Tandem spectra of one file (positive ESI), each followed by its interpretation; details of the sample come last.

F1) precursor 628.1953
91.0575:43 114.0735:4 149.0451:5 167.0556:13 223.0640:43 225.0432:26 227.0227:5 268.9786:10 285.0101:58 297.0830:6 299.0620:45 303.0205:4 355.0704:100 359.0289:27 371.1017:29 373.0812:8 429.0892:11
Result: Reads as siloxane background ion. tR 11.5 min.

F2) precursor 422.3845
85.1014:15[C6H13+] 89.0599:96 107.0705:9[C4H11O3+] 117.0546:6[C5H9O3+] 133.0861:49 151.0969:11[C6H15O4+] 177.1127:10 195.1230:100[C8H19O5+] 405.3577:8[C23H49O5+ (loss of NH3)]
Result: [M+NH4]+ of C23H48O5; a weak lead is 2-[2-[2-(2-pentadecoxyethoxy)ethoxy]ethoxy]ethanol, CCCCCCCCCCCCCCCOCCOCCOCCOCCO or something close to it. tR 11.6 min.
Possible structures for C23H48O5 [M+NH4]+ (probability): 0.50 2-[2-[2-(2-pentadecoxyethoxy)ethoxy]ethoxy]ethanol, CCCCCCCCCCCCCCCOCCOCCOCCOCCO; 0.50 other

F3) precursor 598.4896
81.0702:6[C6H9+] 83.0859:7[C6H11+] 85.1015:22[C6H13+] 87.0444:5[C4H7O2+] 89.0599:100 90.0552:10 95.0858:8[C7H11+] 97.1014:10[C7H13+] 99.1171:4[C7H15+] 107.0856:5[C8H11+] 109.1013:8[C8H13+] 111.1172:4[C8H15+] 117.0915:7[C6H13O2+] 121.1011:5[C9H13+] 123.1169:5[C9H15+] 133.0862:58 135.1171:5[C10H15+] 177.1124:17 299.2951:5[C19H39O2+] 371.2300:5 581.4632:9[C31H65O9+ (loss of NH3)]
Result: [M+NH4]+ of C31H64O9; a weak lead is CCCCCCCCCCCCCCCOCCOCCOCCOCCOCCOCCOCCOCCO or something close to it. tR 11.6 min.
Possible structures for C31H64O9 [M+NH4]+ (probability): 0.65 CCCCCCCCCCCCCCCOCCOCCOCCOCCOCCOCCOCCOCCO; 0.35 other

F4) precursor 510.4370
83.0858:5[C6H11+] 85.1014:18[C6H13+] 89.0599:100 97.1014:6[C7H13+] 133.0861:54 177.1125:17 283.1757:14[C12H27O7+] 299.2945:6 493.4111:18[C27H57O7+ (loss of NH3)]
Result: [M+NH4]+ of C27H56O7; a weak lead is CCCCCCCCCCCCCCCOCCOCCOCCOCCOCCOCCO or something close to it. tR 11.6 min.
Possible structures for C27H56O7 [M+NH4]+ (probability): 0.50 CCCCCCCCCCCCCCCOCCOCCOCCOCCOCCOCCO; 0.50 other

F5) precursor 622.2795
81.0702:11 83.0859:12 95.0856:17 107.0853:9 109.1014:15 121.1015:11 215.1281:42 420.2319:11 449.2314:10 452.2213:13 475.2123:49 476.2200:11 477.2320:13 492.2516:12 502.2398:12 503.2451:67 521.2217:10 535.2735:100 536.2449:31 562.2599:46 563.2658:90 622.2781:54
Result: Neutral losses: C2H4O2 to 562.2599. Fragments with one fitting formula: 121.1015 C9H13+, 109.1014 C8H13+, 107.0853 C8H11+, 95.0856 C7H11+, 83.0859 C6H11+, 81.0702 C6H9+. Candidate ion formulas, none certain: C38H40NO7+ (100% of fragment height). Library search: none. tR 11.6 min.

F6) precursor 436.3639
81.0703:8[C6H9+] 83.0856:10[C6H11+] 85.1014:22[C6H13+] 87.0444:19[C4H7O2+] 89.0599:32 95.0857:10[C7H11+] 97.0651:7[C6H9O+] 97.1012:9[C7H13+] 101.0598:6[C5H9O2+] 107.0855:6[C8H11+] 109.1009:7[C8H13+] 111.0807:6[C7H11O+] 111.1177:8[C8H15+] 117.0548:100[C5H9O3+] 132.0657:10 133.0860:6 137.0956:6[C9H13O+] 141.0912:8[C8H13O2+] 151.0973:5[C6H15O4+] 163.0975:9[C7H15O4+] 195.1229:9[C8H19O5+] 223.1181:19[C9H19O6+]
Result: Ion formula probably C23H50NO6+. tR 11.6 min.

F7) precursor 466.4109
85.1014:18[C6H13+] 89.0599:100 97.1013:5[C7H13+] 133.0861:60 151.0966:5[C6H15O4+] 177.1125:11 239.1493:27[C10H23O6+] 449.3840:27[C25H53O6+ (loss of NH3)]
Result: [M+NH4]+ of C25H52O6; a weak lead is CCCCCCCCCCCCCCCOCCOCCOCCOCCOCCO or something close to it. tR 11.6 min.
Possible structures for C25H52O6 [M+NH4]+ (probability): 0.54 CCCCCCCCCCCCCCCOCCOCCOCCOCCOCCO; 0.46 other

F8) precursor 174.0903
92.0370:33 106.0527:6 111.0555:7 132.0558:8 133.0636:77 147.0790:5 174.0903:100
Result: Fragments with one fitting formula: 132.0558 C7H6N3+. Formula: undetermined. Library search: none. tR 11.6 min.

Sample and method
Source given for the study: environmental samples
Instrument: Q Exactive
Run details: material: coastal water dissolved organic matter (PPL extract)
Project: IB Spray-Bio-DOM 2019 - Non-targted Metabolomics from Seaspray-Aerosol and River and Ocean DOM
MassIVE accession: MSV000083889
